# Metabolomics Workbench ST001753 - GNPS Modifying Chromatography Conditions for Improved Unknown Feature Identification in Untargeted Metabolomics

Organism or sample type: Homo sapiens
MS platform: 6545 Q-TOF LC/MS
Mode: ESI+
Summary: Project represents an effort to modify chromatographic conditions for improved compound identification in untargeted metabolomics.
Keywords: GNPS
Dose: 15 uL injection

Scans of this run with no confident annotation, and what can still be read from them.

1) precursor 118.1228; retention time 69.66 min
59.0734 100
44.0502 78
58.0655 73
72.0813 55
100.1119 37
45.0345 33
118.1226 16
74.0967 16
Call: Likely N,N-Diethylethanolamine, CCN(CC)CCO (C6H15NO, [M+H]+). (p = 0.80).
Ranked candidates for C6H15NO [M+H]+: N,N-Diethylethanolamine, CCN(CC)CCO 80% | other 20%
Assigned peaks: 44.0502 = C2H6N+ (loss of C4H10O) | 58.0655 = C3H8N+ (loss of C3H8O) | 72.0813 = C4H10N+ (loss of C2H6O) | 74.0967 = C4H12N+ (loss of C2H4O) | 100.1119 = C6H14N+ (loss of H2O) | 118.1226 = C6H16NO+ precursor

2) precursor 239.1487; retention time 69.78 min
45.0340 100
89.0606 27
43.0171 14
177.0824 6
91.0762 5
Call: Tentatively pentaethylene glycol, OCCOCCOCCOCCOCCO (C10H22O6, [M+H]+). (p = 0.51).
Ranked candidates for C10H22O6 [M+H]+: pentaethylene glycol, OCCOCCOCCOCCOCCO 51% | other 49%
Assigned peaks: 43.0171 = C2H3O+ | 45.0340 = C2H5O+ | 89.0606 = C4H9O2+ | 91.0762 = C4H11O2+

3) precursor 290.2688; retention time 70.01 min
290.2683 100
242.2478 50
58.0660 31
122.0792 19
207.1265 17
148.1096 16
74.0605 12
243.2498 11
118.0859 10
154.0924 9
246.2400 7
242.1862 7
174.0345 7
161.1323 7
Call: Best ion formula, uncertain: C16H36NO3+. (p = 0.76).
Assigned peaks: 58.0660 = C3H8N+ | 74.0605 = C3H8NO+ | 118.0859 = C5H12NO2+ | 242.2478 = C15H32NO+ (loss of CH4O2) | 290.2683 = C16H36NO3+ precursor

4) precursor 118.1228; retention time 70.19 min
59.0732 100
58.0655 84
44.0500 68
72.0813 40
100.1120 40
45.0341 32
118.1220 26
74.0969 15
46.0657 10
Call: Likely N,N-Diethylethanolamine, CCN(CC)CCO (C6H15NO, [M+H]+). (p = 0.80).
Ranked candidates for C6H15NO [M+H]+: N,N-Diethylethanolamine, CCN(CC)CCO 80% | other 20%
Assigned peaks: 44.0500 = C2H6N+ (loss of C4H10O) | 45.0341 = C2H5O+ (loss of C4H11N) | 46.0657 = C2H8N+ (loss of C4H8O) | 58.0655 = C3H8N+ (loss of C3H8O) | 72.0813 = C4H10N+ (loss of C2H6O) | 74.0969 = C4H12N+ (loss of C2H4O) | 100.1120 = C6H14N+ (loss of H2O) | 118.1220 = C6H16NO+ precursor

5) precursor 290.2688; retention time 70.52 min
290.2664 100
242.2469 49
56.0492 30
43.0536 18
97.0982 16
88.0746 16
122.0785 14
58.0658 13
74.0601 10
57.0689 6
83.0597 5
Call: Candidate ion formulas, none certain: C16H36NO3+ (score 0.68, explains 59%). Assuming C16H36NO3+: fragments: 242.2469 C15H32NO+, 88.0746 C4H10NO+, 74.0601 C3H8NO+, 58.0658 C3H8N+, 57.0689 C4H9+, 56.0492 C3H6N+, 43.0536 C3H7+.

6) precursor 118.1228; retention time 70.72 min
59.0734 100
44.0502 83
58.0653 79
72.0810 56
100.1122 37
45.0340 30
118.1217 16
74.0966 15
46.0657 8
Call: Likely N,N-Diethylethanolamine, CCN(CC)CCO (C6H15NO, [M+H]+). (p = 0.80).
Ranked candidates for C6H15NO [M+H]+: N,N-Diethylethanolamine, CCN(CC)CCO 80% | other 20%
Assigned peaks: 44.0502 = C2H6N+ (loss of C4H10O) | 45.0340 = C2H5O+ (loss of C4H11N) | 46.0657 = C2H8N+ (loss of C4H8O) | 58.0653 = C3H8N+ (loss of C3H8O) | 72.0810 = C4H10N+ (loss of C2H6O) | 74.0966 = C4H12N+ (loss of C2H4O) | 100.1122 = C6H14N+ (loss of H2O) | 118.1217 = C6H16NO+ precursor

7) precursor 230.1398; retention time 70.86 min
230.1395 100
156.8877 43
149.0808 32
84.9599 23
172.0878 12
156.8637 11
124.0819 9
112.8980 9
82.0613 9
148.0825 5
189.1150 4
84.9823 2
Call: Best ion formula, uncertain: C12H16N5+. This scan alone may not settle the call.

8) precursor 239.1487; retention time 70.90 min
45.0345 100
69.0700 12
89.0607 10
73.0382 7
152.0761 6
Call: Ion formula C10H23O6+; adduct and structure open. This scan alone may not settle the call.

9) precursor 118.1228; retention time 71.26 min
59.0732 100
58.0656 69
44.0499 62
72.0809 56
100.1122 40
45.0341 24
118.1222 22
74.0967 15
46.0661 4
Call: Likely N,N-Diethylethanolamine, CCN(CC)CCO (C6H15NO, [M+H]+). (p = 0.80).
Ranked candidates for C6H15NO [M+H]+: N,N-Diethylethanolamine, CCN(CC)CCO 80% | other 20%
Assigned peaks: 44.0499 = C2H6N+ (loss of C4H10O) | 45.0341 = C2H5O+ (loss of C4H11N) | 46.0661 = C2H8N+ (loss of C4H8O) | 58.0656 = C3H8N+ (loss of C3H8O) | 72.0809 = C4H10N+ (loss of C2H6O) | 74.0967 = C4H12N+ (loss of C2H4O) | 100.1122 = C6H14N+ (loss of H2O) | 118.1222 = C6H16NO+ precursor

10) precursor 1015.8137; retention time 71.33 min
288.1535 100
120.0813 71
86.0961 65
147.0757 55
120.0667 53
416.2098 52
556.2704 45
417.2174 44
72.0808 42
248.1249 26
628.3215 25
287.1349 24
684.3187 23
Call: Fragments with one fitting formula: 147.0757 C5H11N2O3+, 120.0813 C8H10N+, 86.0961 C5H12N+, 72.0808 C4H10N+. Commonly read as 120.0813 (phenylalanine immonium), 86.0961 (leucine or isoleucine immonium), though other structures fit.

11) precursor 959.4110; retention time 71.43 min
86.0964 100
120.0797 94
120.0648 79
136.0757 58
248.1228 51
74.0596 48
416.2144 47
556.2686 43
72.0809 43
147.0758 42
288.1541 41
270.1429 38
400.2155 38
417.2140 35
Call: Fragments with one fitting formula: 147.0758 C5H11N2O3+, 136.0757 C8H10NO+, 120.0648 C4H10NO3+, 86.0964 C5H12N+, 74.0596 C3H8NO+, 72.0809 C4H10N+. Commonly read as 136.0757 (tyrosine immonium), 86.0964 (leucine or isoleucine immonium), though other structures fit.

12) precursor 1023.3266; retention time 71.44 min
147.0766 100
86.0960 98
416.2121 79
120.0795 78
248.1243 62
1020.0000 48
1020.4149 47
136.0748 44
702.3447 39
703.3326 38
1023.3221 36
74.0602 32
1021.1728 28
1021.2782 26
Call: Fragments with one fitting formula: 86.0960 C5H12N+, 74.0602 C3H8NO+. Commonly read as 86.0960 (leucine or isoleucine immonium), though other structures fit.

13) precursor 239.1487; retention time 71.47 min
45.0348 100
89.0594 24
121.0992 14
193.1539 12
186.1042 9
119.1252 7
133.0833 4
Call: Ion formula C10H23O6+; adduct and structure open. This scan alone may not settle the call.

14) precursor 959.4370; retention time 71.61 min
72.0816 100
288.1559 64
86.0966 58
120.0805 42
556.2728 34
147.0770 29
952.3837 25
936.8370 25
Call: Fragments with one fitting formula: 120.0805 C8H10N+, 86.0966 C5H12N+. Commonly read as 120.0805 (phenylalanine immonium), 86.0966 (leucine or isoleucine immonium), though other structures fit.

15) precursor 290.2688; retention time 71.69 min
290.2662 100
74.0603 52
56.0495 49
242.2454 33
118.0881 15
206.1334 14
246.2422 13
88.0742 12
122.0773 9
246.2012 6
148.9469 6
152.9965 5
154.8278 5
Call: Fragments with one fitting formula: 74.0603 C3H8NO+, 56.0495 C3H6N+.
